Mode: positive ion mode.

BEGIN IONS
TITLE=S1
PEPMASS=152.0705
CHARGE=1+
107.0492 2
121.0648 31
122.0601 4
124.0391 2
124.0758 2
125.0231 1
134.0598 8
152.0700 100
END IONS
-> Mass differences fit H2O to 134.0598, CH2O to 122.0601. Ion formula C8H10NO2+; adduct and structure open. tR 1.0 min.

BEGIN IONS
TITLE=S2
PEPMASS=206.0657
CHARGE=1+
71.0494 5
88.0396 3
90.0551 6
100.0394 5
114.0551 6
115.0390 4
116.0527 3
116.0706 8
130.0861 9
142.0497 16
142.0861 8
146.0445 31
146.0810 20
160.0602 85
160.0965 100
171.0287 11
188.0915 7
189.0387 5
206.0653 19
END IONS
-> Mass differences fit H2O + NH3 to 171.0287, CH2O2 to 160.0602, C2H4O2 to 146.0445, CH2O2 + H2O to 142.0497. Likely formula C7H11NO6 ([M+H]+, ion C7H12NO6+). Likely class: Carboxylic acids and derivatives. tR 1.0 min.

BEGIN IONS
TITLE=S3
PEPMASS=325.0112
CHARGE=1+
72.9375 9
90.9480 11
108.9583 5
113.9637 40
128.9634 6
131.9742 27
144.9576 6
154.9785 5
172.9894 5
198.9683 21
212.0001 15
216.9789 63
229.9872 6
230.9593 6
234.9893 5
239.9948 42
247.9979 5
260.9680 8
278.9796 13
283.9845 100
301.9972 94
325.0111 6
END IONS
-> Likely inorganic or metal-containing ion. tR 1.1 min.

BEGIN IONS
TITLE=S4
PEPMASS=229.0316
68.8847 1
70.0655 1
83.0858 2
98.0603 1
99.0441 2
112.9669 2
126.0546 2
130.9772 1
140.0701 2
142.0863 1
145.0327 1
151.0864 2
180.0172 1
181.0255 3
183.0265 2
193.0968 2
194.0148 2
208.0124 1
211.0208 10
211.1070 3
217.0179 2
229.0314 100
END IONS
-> Mass differences fit H2O to 211.0208, CH2O2 to 183.0265. Small ions: 99.0441 C5H7O2+. No formula scored well. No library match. tR 1.1 min.

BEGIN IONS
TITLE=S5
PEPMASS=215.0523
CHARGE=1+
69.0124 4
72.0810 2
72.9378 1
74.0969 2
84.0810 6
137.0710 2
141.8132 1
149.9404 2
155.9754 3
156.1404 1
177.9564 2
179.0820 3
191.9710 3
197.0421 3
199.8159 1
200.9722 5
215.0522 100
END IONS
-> Mass differences fit H2O to 197.0421. No formula scored well. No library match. tR 1.1 min.

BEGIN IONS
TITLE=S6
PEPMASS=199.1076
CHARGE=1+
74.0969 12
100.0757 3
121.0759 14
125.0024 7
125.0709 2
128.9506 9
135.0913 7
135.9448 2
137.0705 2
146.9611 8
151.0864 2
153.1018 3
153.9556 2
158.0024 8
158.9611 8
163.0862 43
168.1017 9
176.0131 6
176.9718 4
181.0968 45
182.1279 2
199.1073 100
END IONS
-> Mass differences fit H2O to 181.0968, 2 H2O to 163.0862, CH2O2 + H2O to 135.0913. Fragment formulas: 181.0968 C9H13N2O2+, 163.0862 C9H11N2O+, 121.0759 C7H9N2+. Likely formula C9H14N2O3 ([M+H]+, ion C9H15N2O3+). tR 1.4 min.
Candidates for C9H14N2O3 [M+H]+, with the chance of each: 2-Methyl-3-(2',3',4'-trihydroxybutyl)pyrazine, Cc1nccnc1CC(O)C(O)CO: 0.29 | OCCc1cnc(CCO)c(CO)n1 (in silico): 0.04 | not listed: 0.67

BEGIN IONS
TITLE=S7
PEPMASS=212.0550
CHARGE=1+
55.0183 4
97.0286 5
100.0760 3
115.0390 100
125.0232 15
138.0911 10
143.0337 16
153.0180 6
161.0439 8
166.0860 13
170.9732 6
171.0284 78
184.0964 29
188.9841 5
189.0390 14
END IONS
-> Ion formula probably C9H10NO5+. tR 1.9 min.

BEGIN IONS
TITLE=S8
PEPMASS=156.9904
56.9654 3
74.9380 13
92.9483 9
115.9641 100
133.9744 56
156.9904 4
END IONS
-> Likely inorganic or metal-containing ion. tR 2.3 min.

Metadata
Organism: Solanum
Acquired on: Q Exactive Plus
Study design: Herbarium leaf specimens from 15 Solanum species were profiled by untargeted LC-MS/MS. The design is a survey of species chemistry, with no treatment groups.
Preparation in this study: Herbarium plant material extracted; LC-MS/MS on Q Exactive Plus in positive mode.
Material: herbarium plant specimen
Method: positive mode, Q Exactive Plus
Project: RFA Herbarium Solanum samples 2018
